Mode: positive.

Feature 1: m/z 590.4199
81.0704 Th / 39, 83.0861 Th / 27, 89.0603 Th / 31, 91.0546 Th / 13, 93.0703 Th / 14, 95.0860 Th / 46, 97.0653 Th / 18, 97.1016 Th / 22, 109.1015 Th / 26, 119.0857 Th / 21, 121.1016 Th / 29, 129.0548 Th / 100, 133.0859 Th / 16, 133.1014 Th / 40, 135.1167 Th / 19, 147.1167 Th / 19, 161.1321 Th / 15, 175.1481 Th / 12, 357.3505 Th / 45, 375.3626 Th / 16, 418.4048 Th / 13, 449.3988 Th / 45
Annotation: Ion C31H61NO7P+, likely [M+H]+ of C31H60NO7P; structure open. Class: Glycerophospholipids. It comes off at 6.4 min.
Peak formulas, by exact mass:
81.0704 = C6H9+
83.0861 = C6H11+
91.0546 = C7H7+
93.0703 = C7H9+
95.0860 = C7H11+
97.0653 = C6H9O+
97.1016 = C7H13+
109.1015 = C8H13+
119.0857 = C9H11+
121.1016 = C9H13+
129.0548 = C6H9O3+
133.1014 = C10H13+
135.1167 = C10H15+
147.1167 = C11H15+
161.1321 = C12H17+
175.1481 = C13H19+
375.3626 = C26H47O+
418.4048 = C28H52NO+
449.3988 = C29H53O3+

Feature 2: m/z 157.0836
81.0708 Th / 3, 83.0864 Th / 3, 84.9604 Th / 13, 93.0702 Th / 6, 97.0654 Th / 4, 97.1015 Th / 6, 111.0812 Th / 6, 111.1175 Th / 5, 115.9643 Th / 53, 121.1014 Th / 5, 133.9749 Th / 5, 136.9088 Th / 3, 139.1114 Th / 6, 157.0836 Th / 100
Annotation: Unassigned. It comes off at 6.4 min.

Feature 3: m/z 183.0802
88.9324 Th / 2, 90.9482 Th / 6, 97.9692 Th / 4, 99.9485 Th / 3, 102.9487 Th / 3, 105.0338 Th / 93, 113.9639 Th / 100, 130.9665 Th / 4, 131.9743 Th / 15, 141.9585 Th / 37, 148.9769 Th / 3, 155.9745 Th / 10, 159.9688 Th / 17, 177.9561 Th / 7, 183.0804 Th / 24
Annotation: Ion formula probably C13H11O+. Some main peaks are unassigned, so the spectrum may be mixed. It comes off at 6.4 min.

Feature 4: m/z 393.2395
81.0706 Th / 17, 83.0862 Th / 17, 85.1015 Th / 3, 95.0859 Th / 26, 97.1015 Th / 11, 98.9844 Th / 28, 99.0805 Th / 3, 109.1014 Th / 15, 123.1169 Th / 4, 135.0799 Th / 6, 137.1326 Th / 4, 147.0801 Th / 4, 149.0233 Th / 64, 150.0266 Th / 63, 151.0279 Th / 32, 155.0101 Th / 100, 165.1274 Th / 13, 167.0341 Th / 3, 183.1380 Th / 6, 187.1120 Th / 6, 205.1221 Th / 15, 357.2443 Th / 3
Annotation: By mass alone: 109.1014 C8H13+, 97.1015 C7H13+, 95.0859 C7H11+, 83.0862 C6H11+, 81.0706 C6H9+. It comes off at 6.5 min.

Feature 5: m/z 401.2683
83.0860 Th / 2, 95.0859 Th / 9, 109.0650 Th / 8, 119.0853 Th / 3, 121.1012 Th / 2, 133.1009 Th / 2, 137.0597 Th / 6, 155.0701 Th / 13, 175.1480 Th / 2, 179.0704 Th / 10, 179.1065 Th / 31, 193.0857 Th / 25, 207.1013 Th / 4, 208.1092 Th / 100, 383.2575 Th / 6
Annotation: [M+H]+ of C25H36O4; best candidate, uncertain: Actinopyrone D, CC=C(C)C(O)C(C)C=C(C)C=CCC(C)C=Cc1oc(OC)c(C)c(=O)c1C. It comes off at 6.5 min.
Possible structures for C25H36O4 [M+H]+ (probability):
Actinopyrone D, CC=C(C)C(O)C(C)C=C(C)C=CCC(C)C=Cc1oc(OC)c(C)c(=O)c1C 0.54
something else 0.46
Peak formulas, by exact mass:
95.0859 = C7H11+
109.0650 = C7H9O+
137.0597 = C8H9O2+
155.0701 = C8H11O3+
179.0704 = C10H11O3+
179.1065 = C11H15O2+
193.0857 = C11H13O3+
208.1092 = C12H16O3+•
383.2575 = C25H35O3+

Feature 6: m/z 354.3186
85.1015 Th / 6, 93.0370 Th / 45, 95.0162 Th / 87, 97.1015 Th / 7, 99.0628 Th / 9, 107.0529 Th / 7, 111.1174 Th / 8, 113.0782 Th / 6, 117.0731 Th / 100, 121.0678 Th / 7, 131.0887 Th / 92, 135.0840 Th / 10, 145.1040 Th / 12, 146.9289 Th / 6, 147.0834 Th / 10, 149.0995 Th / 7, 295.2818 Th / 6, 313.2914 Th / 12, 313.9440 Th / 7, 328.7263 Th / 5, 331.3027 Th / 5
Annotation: By mass alone: 111.1174 C8H15+, 97.1015 C7H13+, 85.1015 C6H13+. It comes off at 6.5 min.

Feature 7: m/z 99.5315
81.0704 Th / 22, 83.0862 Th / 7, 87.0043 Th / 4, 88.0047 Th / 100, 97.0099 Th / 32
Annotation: Unassigned. It comes off at 6.5 min.

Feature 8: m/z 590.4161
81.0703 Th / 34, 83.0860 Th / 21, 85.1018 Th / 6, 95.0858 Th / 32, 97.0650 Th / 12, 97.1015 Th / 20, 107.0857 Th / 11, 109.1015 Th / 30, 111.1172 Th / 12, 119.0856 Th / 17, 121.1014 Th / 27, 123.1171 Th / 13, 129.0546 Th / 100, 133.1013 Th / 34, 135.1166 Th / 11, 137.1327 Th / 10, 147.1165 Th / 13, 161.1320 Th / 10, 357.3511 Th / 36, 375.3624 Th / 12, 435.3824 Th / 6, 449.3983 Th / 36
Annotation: Ion formula probably C31H61NO7P+. Class: Glycerophospholipids. It comes off at 6.5 min.
Peak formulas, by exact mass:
81.0703 = C6H9+
83.0860 = C6H11+
85.1018 = C6H13+
95.0858 = C7H11+
97.0650 = C6H9O+
97.1015 = C7H13+
107.0857 = C8H11+
109.1015 = C8H13+
111.1172 = C8H15+
119.0856 = C9H11+
121.1014 = C9H13+
123.1171 = C9H15+
129.0546 = C6H9O3+
133.1013 = C10H13+
135.1166 = C10H15+
137.1327 = C10H17+
147.1165 = C11H15+
161.1320 = C12H17+
357.3511 = C26H45+
375.3624 = C26H47O+
435.3824 = C28H51O3+
449.3983 = C29H53O3+

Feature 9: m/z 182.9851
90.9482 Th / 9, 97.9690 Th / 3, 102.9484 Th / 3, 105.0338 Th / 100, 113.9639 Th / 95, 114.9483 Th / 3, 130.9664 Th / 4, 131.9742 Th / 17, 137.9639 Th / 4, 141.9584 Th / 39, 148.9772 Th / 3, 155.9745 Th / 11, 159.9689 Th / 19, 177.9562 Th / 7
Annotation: Likely inorganic or metal-containing ion. It comes off at 6.5 min.

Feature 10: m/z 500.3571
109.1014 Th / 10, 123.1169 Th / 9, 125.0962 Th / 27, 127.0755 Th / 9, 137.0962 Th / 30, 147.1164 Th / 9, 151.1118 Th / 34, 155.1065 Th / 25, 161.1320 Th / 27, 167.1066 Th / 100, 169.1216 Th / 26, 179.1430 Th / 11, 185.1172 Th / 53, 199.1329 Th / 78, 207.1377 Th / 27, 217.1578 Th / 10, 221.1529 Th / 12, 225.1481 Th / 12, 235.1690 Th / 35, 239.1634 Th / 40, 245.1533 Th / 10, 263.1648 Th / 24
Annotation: Ion C27H50NO7+, likely [M+NH4]+ of C27H46O7; structure open. It comes off at 6.6 min.
Peak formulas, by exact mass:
109.1014 = C8H13+
123.1169 = C9H15+
125.0962 = C8H13O+
127.0755 = C7H11O2+
137.0962 = C9H13O+
147.1164 = C11H15+
151.1118 = C10H15O+
155.1065 = C9H15O2+
161.1320 = C12H17+
167.1066 = C10H15O2+
179.1430 = C12H19O+
185.1172 = C10H17O3+
199.1329 = C11H19O3+
207.1377 = C13H19O2+
225.1481 = C13H21O3+
235.1690 = C15H23O2+
245.1533 = C16H21O2+
263.1648 = C16H23O3+

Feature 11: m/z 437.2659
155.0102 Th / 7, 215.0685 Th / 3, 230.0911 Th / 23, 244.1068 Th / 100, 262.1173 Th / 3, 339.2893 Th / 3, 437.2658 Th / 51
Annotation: [M+Na]+ of C26H38O4; best candidate, uncertain: CC=C(C)C(O)C(C)C=C(C)C=CCC(C)C=Cc1oc(OC)c(CC)c(=O)c1C. This ion alone may not settle the call. It comes off at 6.6 min.
Peak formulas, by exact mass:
230.0911 = C12H15NaO3+•
244.1068 = C13H17NaO3+•
437.2658 = C26H38NaO4+ (precursor)

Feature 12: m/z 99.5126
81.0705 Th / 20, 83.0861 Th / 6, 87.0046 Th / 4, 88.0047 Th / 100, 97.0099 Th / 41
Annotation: No confident match or formula. It comes off at 6.6 min.

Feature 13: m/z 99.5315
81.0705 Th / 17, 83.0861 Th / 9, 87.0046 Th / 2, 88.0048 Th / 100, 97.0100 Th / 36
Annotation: No confident match or formula. It comes off at 6.6 min.

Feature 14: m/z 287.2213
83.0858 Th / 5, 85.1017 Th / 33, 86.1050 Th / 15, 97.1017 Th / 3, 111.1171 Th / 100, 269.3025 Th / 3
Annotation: Ion C16H31O4+, likely [M+H]+ of C16H30O4; structure open. It comes off at 6.6 min.
Possible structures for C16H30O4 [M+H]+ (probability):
2,2,4-Trimethyl-1,3-pentadienol diisobutyrate, CC(C)C(=O)OCC(C)(C)C(OC(=O)C(C)C)C(C)C 0.26
2,4,4-trimethylpentane-1,3-diyl bis(2-methylpropanoate), CC(C)C(=O)OCC(C)C(OC(=O)C(C)C)C(C)(C)C 0.05
something else 0.69
Peak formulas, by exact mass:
83.0858 = C6H11+
85.1017 = C6H13+
111.1171 = C8H15+

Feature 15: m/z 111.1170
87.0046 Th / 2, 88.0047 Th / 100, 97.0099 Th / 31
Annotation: Ion formula probably C8H15+. Some main peaks are unassigned, so the spectrum may be mixed. It comes off at 6.6 min.

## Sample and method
Organism or sample type: Streptomyces albus
MS platform: Q Exactive
Preparation in this study: Grown on ISP2 agar for 6 days; extracted with butanol or methanol; analysed on a Q Exactive.
Run details: strain: ATCC 21838; medium: ISP2 agar; time: 6 days
Title: Streptomyces albus ATCC 21838
